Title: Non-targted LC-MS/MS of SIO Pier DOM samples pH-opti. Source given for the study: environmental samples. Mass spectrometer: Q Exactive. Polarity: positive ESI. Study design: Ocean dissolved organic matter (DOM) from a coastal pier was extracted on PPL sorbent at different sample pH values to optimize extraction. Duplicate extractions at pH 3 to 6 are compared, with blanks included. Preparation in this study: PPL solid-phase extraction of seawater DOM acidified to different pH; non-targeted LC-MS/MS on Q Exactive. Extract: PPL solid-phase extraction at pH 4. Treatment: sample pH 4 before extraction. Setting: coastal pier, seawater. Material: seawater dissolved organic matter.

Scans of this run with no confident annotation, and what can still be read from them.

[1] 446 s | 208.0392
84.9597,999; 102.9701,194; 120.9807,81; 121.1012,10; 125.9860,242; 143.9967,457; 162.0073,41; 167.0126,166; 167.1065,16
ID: Reads as calcium adduct ion (CaC7H10N3O2+).

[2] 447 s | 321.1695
81.0700,131 = C6H9+; 93.0700,135 = C7H9+; 95.0855,187 = C7H11+; 105.0698,125 = C8H9+; 107.0854,208 = C8H11+; 109.0649,155 = C7H9O+; 109.1012,170 = C8H13+; 119.0855,137 = C9H11+; 121.1011,162 = C9H13+; 123.0799,145 = C8H11O+; 133.1006,163 = C10H13+; 135.0803,139 = C9H11O+; 145.1010,262 = C11H13+; 147.1173,143 = C11H15+; 149.0963,150 = C10H13O+; 157.1008,188 = C12H13+; 159.1166,238 = C12H15+; 171.1165,124 = C13H15+; 173.1321,154 = C13H17+; 175.1116,163 = C12H15O+; 197.1332,143 = C15H17+; 201.1270,122 = C14H17O+; 211.1486,147 = C16H19+; 215.1427,182 = C15H19O+; 229.1589,168 = C16H21O+ (loss of C2H4O4); 239.1437,170 = C17H19O+ (loss of CH6O4); 243.1377,174 = C16H19O2+ (loss of C2H6O3); 257.1534,474 = C17H21O2+ (loss of CH2O2 + H2O); 261.1486,140 = C16H21O3+ (loss of C2H4O2); 267.1736,145; 275.1642,324 = C17H23O3+ (loss of CH2O2); 285.1484,263 = C18H21O3+ (loss of 2 H2O); 285.1848,361; 303.1588,618 = C18H23O4+ (loss of H2O); 303.1948,367; 321.1678,999 = precursor
ID: Likely formula C18H24O5 ([M+H]+, ion C18H25O5+).

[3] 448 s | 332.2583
79.0545,19 = C6H7+; 81.0698,34 = C6H9+; 83.0492,23 = C5H7O+; 84.0805,22 = C5H10N+; 85.0648,20 = C5H9O+; 91.0541,19 = C7H7+; 93.0697,33 = C7H9+; 95.0855,58 = C7H11+; 105.0331,20 = C7H5O+; 105.0696,23 = C8H9+; 107.0852,85 = C8H11+; 109.1010,78 = C8H13+; 119.0853,45 = C9H11+; 121.1012,57 = C9H13+; 128.0703,46 = C6H10NO2+; 130.0861,17 = C6H12NO2+; 133.1008,24 = C10H13+; 142.0860,58 = C7H12NO2+; 147.1164,34 = C11H15+; 149.0596,204 = C9H9O2+; 149.0957,17 = C10H13O+; 149.1324,17 = C11H17+; 165.1275,19 = C11H17O+; 175.1120,17 = C12H15O+; 201.1266,20 = C14H17O+; 219.1384,84 = C14H19O2+; 236.1652,25 = C14H22NO2+ (loss of C7H12); 273.1474,18; 273.1846,22 = C18H25O2+ (loss of C3H9N); 286.1854,22; 291.1571,65; 291.1955,20; 314.1447,20; 314.1803,50; 315.1328,46; 332.2579,999 = precursor
ID: Ion formula probably C21H34NO2+.

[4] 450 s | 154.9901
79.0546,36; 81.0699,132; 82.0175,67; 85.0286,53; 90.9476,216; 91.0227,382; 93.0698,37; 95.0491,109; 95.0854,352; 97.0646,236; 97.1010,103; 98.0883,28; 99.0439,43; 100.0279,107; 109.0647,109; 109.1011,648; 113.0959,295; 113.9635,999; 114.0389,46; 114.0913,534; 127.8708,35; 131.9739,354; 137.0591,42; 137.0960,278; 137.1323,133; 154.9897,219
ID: Reads as iron adduct ion (FeC4H7N2O+). This scan alone may not settle the call.

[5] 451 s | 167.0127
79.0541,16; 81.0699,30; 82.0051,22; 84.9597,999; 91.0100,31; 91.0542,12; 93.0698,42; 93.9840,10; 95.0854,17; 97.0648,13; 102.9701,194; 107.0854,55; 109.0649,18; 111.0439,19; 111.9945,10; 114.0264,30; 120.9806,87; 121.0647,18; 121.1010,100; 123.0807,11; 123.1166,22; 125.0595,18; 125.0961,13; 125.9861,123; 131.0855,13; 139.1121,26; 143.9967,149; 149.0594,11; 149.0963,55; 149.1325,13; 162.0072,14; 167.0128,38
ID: Likely inorganic or metal-containing ion.

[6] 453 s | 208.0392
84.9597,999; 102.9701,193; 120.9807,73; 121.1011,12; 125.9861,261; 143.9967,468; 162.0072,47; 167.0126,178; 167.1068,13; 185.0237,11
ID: Reads as calcium adduct ion (CaC7H10N3O2+).

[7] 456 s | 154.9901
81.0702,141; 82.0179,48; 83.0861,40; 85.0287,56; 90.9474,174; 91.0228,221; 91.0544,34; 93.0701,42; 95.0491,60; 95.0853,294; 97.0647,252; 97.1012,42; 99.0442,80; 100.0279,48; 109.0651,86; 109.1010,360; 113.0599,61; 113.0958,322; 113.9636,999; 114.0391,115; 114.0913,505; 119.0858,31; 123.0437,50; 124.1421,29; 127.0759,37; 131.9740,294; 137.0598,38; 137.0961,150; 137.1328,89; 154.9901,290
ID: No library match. No formula scored well.

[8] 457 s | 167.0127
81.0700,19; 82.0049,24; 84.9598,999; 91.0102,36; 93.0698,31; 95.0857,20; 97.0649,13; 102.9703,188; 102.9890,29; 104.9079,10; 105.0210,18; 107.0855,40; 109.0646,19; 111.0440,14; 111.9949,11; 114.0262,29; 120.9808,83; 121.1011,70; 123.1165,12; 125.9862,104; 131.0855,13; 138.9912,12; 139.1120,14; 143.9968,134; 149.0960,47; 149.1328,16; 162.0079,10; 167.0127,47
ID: Likely inorganic or metal-containing ion.

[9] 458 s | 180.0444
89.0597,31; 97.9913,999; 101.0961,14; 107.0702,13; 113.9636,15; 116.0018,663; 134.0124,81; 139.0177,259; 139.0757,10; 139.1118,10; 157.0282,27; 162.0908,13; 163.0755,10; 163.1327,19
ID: Reads as calcium adduct ion (CaC6H10N3O+).

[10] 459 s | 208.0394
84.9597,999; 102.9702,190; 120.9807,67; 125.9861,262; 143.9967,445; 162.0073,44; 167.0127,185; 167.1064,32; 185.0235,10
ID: Reads as calcium adduct ion (CaC7H10N3O2+).

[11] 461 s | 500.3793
81.0700,28; 83.0857,16; 95.0491,28; 97.1012,18; 99.0805,41 = C6H11O+; 101.0956,23; 107.0485,19; 109.1011,32; 115.0751,114 = C6H11O2+; 117.0909,999 = C6H13O2+; 121.1010,26; 133.1007,27; 143.0852,22; 157.1232,18; 158.1180,27; 169.0985,17; 175.1327,470 = C9H19O3+; 183.1177,19; 233.1743,197 = C12H25O4+; 251.1854,41 = C12H27O5+; 291.2158,40; 309.2254,28; 375.0536,16; 447.3481,19; 483.3535,86 = C24H51O9+ (loss of NH3)
ID: [M+NH4]+ of C24H50O9, probably PPG (8), CC(O)COC(C)COC(C)COC(C)COC(C)COC(C)COC(C)COC(C)CO. Class: Organooxygen compounds.
Structure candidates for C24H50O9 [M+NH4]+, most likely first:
  PPG (8), CC(O)COC(C)COC(C)COC(C)COC(C)COC(C)COC(C)COC(C)CO: 76%
  OCCCOCCCOCCCOCCCOCCCOCCCOCCCOCCCO: 5%
  CC(O)COC(C)COC(C)COC(C)COCC(C)OCC(C)OCC(C)OCC(C)O: 4%
  other: 15%

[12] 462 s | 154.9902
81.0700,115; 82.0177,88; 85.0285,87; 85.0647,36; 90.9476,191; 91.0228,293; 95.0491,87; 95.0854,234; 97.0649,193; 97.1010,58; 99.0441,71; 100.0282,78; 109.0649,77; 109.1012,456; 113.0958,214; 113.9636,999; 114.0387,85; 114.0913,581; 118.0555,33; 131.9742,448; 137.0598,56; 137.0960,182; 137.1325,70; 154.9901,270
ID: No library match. No formula scored well.

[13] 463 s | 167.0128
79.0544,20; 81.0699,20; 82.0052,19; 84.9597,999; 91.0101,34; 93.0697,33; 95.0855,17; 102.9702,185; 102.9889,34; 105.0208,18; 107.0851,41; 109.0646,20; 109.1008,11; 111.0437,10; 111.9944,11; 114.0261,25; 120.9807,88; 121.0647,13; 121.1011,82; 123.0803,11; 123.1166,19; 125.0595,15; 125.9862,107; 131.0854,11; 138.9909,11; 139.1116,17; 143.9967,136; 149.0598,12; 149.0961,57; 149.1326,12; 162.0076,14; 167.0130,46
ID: Likely inorganic or metal-containing ion.

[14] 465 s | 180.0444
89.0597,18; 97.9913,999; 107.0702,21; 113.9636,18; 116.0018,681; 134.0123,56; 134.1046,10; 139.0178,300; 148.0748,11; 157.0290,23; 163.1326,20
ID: Reads as calcium adduct ion (CaC6H10N3O+).

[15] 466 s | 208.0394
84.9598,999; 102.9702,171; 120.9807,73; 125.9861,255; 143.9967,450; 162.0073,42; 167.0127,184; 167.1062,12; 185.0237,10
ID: Reads as calcium adduct ion (CaC7H10N3O2+).

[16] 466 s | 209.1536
81.0700,93 = C6H9+; 83.0856,190 = C6H11+; 84.9597,431; 85.9632,69; 93.0698,80 = C7H9+; 95.0855,174 = C7H11+; 99.0803,149 = C6H11O+; 102.9699,74; 107.0853,113 = C8H11+; 109.0646,66 = C7H9O+; 109.1012,102 = C8H13+; 111.0803,97 = C7H11O+ (loss of C6H10O); 121.1012,76 = C9H13+ (loss of C4H8O2); 123.0802,279 = C8H11O+ (loss of C5H10O); 125.9862,78; 131.0853,62 = C10H11+ (loss of C3H10O2); 133.1011,141 = C10H13+ (loss of C3H8O2); 135.0803,999 = C9H11O+ (loss of C4H10O); 143.9966,131; 145.0007,79; 145.0697,382; 147.1168,69 = C11H15+ (loss of C2H6O2); 149.0963,63 = C10H13O+ (loss of C3H8O); 149.1324,150 = C11H17+ (loss of C2H4O2); 151.1115,111 = C10H15O+ (loss of C3H6O); 153.0908,164 = C9H13O2+ (loss of C4H8); 154.0749,739; 157.0797,60; 163.1478,69 = C12H19+ (loss of CH2O2); 166.0851,87; 168.0856,328; 173.1322,136 = C13H17+ (loss of 2 H2O); 177.0907,292; 191.1429,699 = C13H19O+ (loss of H2O); 197.1531,67; 209.1531,351 = precursor
ID: Likely formula C13H20O2 ([M+H]+, ion C13H21O2+).
Structure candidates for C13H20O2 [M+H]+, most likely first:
  CC(=O)C=CC12OC1(C)CCCC2(C)C: 10%
  other: 90%
